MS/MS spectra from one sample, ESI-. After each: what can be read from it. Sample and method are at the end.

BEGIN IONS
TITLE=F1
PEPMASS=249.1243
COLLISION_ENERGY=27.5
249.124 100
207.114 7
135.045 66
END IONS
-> Likely formula C13H18N2O3 ([M-H]-, ion C13H17N2O3-). Estimated probability 0.81.
Candidates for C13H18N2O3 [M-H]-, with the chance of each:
Caffeoyl putrescin, NCCCCNC(=O)C=Cc1ccc(O)c(O)c1: 22%
something else: 78%

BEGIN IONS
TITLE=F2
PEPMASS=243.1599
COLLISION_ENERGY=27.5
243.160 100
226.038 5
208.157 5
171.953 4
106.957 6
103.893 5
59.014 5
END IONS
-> Best ion formula, uncertain: C13H23O4-.

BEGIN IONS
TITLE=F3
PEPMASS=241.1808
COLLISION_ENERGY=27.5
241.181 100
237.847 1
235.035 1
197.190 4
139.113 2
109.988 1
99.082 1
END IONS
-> Neutral losses: CO2 to 197.190. Low-mass fragments fit 99.082 C6H11O-.

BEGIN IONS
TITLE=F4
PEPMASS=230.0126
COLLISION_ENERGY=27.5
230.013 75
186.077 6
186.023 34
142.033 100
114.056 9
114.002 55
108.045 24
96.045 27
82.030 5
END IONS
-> [M-H]- of C8H9NO5S; best candidate, uncertain: O=C(O)C1CSC2(C(=O)O)CCC(=O)N12. Class: Carboxylic acids and derivatives. Estimated probability 0.54.
Candidates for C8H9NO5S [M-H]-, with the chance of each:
O=C(O)C1CSC2(C(=O)O)CCC(=O)N12: 54%
something else: 46%

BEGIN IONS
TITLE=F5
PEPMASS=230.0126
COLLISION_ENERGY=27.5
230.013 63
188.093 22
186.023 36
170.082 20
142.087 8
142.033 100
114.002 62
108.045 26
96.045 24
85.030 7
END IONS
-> [M-H]- of C8H9NO5S; best candidate, uncertain: O=C(O)C1CSC2(C(=O)O)CCC(=O)N12. Class: Carboxylic acids and derivatives. Estimated probability 0.53.
Candidates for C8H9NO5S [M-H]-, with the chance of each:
O=C(O)C1CSC2(C(=O)O)CCC(=O)N12: 53%
something else: 47%

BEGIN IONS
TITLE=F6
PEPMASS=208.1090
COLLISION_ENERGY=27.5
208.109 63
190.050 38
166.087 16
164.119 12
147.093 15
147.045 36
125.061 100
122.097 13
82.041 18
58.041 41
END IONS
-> Likely formula C10H15N3O2 ([M-H]-, ion C10H14N3O2-). Estimated probability 0.84.

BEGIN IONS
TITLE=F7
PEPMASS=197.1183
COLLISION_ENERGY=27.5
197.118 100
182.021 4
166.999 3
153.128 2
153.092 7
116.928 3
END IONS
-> Likely formula C11H18O3 ([M-H]-, ion C11H17O3-).

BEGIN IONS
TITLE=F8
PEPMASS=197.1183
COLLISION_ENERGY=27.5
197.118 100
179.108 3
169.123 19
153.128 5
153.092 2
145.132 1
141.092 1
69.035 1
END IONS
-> Tentatively the lipid FA 11:2;O (C11H18O3, [M-H]-). Estimated probability 0.56.

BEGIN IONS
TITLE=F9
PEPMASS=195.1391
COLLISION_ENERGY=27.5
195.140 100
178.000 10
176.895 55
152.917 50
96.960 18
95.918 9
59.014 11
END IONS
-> Best ion formula, uncertain: C12H19O2-.

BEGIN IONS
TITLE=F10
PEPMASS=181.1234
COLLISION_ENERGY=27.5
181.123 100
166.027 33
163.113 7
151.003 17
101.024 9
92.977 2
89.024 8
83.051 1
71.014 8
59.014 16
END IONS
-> Ion formula C11H17O2-; adduct and structure open.

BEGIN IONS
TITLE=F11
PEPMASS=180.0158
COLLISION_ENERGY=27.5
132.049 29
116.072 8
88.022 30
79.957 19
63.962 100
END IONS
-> Best ion formula, uncertain: C5H10NO2S2-. Estimated probability 0.58.
Candidates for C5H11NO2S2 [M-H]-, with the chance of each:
diethylamino(sulfanylidene)methanesulfinic acid, CCN(CC)C(=S)S(=O)O: 46%
something else: 54%

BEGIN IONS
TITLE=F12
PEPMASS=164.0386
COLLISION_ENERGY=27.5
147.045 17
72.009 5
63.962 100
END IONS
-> Likely formula C5H11NO3S ([M-H]-, ion C5H10NO3S-). Estimated probability 0.75.
Candidates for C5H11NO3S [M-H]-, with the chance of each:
Methionine sulfoxide, C[S+]([O-])CCC(N)C(=O)O: 16%
2-amino-3-methyl-1-oxobutane-1-sulfinic acid, CC(C)C(N)C(=O)S(=O)O: 7%
something else: 77%

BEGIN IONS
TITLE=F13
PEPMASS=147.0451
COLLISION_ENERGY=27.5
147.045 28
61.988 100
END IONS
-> Best ion formula, uncertain: C9H7O2-. Some main peaks are unassigned, so the spectrum may be mixed.

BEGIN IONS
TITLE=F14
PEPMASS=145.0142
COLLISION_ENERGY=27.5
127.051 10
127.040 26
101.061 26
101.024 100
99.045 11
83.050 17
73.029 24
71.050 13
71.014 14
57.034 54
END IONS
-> [M-H]- of C5H6O5; best candidate, uncertain: Alpha-ketoglutaric acid, O=C(O)CCC(=O)C(=O)O. Estimated probability 0.60.
Candidates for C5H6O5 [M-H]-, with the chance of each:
Alpha-ketoglutaric acid, O=C(O)CCC(=O)C(=O)O: 60%
something else: 40%

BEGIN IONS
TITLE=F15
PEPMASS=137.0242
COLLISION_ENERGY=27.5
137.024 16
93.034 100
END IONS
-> [M-H]- of C7H6O3; best candidate, uncertain: Salicylic acid, O=C(O)c1ccccc1O. Estimated probability 0.54.
Candidates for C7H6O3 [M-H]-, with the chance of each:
Salicylic acid, O=C(O)c1ccccc1O: 54%
4-Hydroxybenzoic acid, O=C(O)c1ccc(O)cc1: 13%
5-oxocyclohexa-1,3-diene-1-carboxylic acid, O=C1C=CC=C(C(=O)O)C1: 4%
something else: 29%

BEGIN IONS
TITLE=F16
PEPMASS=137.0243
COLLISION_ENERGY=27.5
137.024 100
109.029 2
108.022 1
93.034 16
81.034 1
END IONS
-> [M-H]- of C7H6O3; best candidate, uncertain: Salicylic acid, O=C(O)c1ccccc1O. Estimated probability 0.51.
Candidates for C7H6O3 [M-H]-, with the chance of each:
Salicylic acid, O=C(O)c1ccccc1O: 51%
4-Hydroxybenzoic acid, O=C(O)c1ccc(O)cc1: 14%
O=C(O)C1=CC(=CO)C=C1: 7%
3-hydroxybenzoic acid, O=C(O)c1cccc(O)c1: 6%
something else: 22%

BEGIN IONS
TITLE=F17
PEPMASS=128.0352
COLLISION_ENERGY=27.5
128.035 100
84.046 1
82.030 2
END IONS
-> Ion formula C5H6NO3-; adduct and structure open. Class: Carboxylic acids and derivatives. Estimated probability 1.00.

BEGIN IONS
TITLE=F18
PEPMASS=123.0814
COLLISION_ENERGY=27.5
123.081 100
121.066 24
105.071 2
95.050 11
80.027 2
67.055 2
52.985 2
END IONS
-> Likely formula C8H12O ([M-H]-, ion C8H11O-).

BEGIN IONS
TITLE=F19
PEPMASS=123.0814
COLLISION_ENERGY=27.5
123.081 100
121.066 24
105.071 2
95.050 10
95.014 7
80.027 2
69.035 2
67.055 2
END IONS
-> Likely formula C8H12O ([M-H]-, ion C8H11O-).

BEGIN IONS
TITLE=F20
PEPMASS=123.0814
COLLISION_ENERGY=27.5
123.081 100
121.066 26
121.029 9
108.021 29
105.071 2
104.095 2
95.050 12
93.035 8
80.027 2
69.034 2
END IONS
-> Ion formula C8H11O-; adduct and structure open.

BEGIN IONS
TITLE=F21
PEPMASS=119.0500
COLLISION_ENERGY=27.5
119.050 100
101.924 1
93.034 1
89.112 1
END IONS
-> Best ion formula, uncertain: C8H7O-.

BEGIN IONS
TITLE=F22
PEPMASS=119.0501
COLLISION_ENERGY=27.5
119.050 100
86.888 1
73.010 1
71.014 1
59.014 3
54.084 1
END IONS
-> Best ion formula, uncertain: C8H7O-.

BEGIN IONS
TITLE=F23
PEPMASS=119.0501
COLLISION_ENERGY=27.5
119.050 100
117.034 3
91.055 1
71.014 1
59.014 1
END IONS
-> Likely formula C8H8O ([M-H]-, ion C8H7O-).

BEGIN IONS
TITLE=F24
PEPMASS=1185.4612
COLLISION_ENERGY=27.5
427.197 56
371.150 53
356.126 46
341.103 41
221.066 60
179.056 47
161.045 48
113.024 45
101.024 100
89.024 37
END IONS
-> Low-mass fragments fit 113.024 C5H5O3-, 101.024 C4H5O3-, 89.024 C3H5O3-. Commonly read as 113.024 (hexuronic acid or hexose fragment), 89.024 (lactate), though other structures fit.

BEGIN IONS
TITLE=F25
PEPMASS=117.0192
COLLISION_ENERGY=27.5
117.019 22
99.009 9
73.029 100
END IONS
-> [M-H]- of C4H6O4, probably Succinic acid, O=C(O)CCC(=O)O. Estimated probability 0.72.
Candidates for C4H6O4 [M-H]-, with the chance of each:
Succinic acid, O=C(O)CCC(=O)O: 72%
something else: 28%

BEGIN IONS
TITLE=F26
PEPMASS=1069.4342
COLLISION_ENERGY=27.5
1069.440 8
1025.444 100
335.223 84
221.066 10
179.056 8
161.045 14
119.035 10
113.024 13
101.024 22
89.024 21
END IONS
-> Neutral losses: CO2 to 1025.444. Low-mass fragments fit 113.024 C5H5O3-, 101.024 C4H5O3-, 89.024 C3H5O3-. Commonly read as 89.024 (lactate), though other structures fit.

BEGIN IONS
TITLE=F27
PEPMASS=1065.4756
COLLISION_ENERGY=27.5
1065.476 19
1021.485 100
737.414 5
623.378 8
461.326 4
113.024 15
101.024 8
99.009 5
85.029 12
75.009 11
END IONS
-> Best ion formula, uncertain: C49H77O25-. Estimated probability 0.64.

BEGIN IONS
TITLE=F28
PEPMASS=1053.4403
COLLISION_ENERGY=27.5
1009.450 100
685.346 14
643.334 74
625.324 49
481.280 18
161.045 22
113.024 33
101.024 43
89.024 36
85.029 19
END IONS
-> Likely formula C47H74O26 ([M-H]-, ion C47H73O26-). Estimated probability 0.88.

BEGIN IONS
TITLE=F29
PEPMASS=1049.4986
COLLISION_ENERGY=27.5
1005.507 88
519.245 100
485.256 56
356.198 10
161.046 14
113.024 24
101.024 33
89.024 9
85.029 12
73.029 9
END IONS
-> Low-mass fragments fit 113.024 C5H5O3-, 101.024 C4H5O3-, 85.029 C4H5O2-. Commonly read as 113.024 (hexuronic acid or hexose fragment), though other structures fit.

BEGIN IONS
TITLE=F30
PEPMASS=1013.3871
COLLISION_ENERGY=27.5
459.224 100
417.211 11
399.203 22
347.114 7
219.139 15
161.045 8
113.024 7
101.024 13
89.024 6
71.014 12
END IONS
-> Low-mass fragments fit 113.024 C5H5O3-, 101.024 C4H5O3-, 71.014 C3H3O2-.

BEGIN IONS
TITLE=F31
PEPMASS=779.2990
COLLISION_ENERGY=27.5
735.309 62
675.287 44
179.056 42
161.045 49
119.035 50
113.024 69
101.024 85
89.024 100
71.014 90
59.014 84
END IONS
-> Likely formula C34H52O20 ([M-H]-, ion C34H51O20-). Estimated probability 0.74.

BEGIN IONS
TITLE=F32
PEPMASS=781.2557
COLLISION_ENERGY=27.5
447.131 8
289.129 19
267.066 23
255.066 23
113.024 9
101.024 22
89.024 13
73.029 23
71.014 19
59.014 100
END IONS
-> Best ion formula, uncertain: C36H45O19-. Estimated probability 0.60.

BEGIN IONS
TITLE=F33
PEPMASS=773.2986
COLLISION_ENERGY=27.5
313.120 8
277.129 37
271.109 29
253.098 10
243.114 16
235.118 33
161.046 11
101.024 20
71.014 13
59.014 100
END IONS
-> Low-mass fragments fit 101.024 C4H5O3-, 71.014 C3H3O2-, 59.014 C2H3O2-.

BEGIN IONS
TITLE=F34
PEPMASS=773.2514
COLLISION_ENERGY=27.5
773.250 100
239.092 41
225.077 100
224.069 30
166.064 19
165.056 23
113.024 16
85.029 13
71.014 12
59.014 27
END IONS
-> Best ion formula, uncertain: C34H45O20-. Estimated probability 0.90.

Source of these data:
Source given for the study: Selaginella moellendorffii
Acquired on: Q Exactive
Title: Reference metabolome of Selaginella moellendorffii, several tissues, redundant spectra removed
